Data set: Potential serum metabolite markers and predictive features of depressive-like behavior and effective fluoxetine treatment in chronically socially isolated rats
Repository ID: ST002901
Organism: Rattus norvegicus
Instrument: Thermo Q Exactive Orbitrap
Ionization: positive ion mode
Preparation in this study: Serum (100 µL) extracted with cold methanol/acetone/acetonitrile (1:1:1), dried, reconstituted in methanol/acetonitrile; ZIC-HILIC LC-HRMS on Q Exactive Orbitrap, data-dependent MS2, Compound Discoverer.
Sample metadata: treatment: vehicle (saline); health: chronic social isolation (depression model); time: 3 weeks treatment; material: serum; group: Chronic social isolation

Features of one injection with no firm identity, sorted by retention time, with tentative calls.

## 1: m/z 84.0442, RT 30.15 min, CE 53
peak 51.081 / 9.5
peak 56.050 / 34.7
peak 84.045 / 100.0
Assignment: C4H6NO+; most likely C4H5NO as [M+H]+. No structure assigned. Estimated probability 0.86. The spectrum may be mixed.

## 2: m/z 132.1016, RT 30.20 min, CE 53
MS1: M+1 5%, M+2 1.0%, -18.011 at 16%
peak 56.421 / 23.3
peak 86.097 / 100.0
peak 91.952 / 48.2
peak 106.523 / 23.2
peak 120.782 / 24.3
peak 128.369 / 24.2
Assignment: Ion formula C6H14NO2+; adduct and structure open. This scan alone may not settle the call. Much of the strong signal is not assigned to this ion.

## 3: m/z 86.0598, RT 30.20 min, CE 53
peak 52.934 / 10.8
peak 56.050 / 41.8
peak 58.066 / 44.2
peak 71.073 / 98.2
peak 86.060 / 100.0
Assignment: C4H8NO+; most likely C4H7NO as [M+H]+. No structure assigned. The spectrum may be mixed.

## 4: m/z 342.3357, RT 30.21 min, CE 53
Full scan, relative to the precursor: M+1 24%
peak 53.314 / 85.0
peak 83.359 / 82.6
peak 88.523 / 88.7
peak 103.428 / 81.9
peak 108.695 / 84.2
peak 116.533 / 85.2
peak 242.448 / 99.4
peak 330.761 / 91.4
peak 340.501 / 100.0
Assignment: Best ion formula, uncertain: C21H44NO2+. This scan alone may not settle the call. Much of the strong signal is not assigned to this ion.

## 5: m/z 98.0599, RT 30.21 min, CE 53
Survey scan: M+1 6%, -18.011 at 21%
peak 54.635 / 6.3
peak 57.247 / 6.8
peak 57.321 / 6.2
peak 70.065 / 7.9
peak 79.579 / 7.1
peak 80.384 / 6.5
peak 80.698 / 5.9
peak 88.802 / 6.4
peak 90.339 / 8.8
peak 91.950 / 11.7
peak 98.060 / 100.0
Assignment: Ion formula C5H8NO+; adduct and structure open.

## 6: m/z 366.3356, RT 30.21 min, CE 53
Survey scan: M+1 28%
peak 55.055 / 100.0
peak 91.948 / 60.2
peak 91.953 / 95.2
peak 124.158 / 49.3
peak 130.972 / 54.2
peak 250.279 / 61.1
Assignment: Best ion formula, uncertain: C23H44NO2+. Much of the strong signal is not assigned to this ion.

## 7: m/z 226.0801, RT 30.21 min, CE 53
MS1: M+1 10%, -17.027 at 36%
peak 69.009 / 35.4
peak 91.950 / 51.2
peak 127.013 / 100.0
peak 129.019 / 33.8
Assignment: Best ion formula, uncertain: C12H15ClNO+. The selected precursor is its M+2 isotope peak.

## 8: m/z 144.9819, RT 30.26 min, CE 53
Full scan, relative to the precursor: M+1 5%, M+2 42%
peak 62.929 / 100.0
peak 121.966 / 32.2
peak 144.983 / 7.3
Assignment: Likely inorganic or metal-containing ion. Estimated probability 0.80.
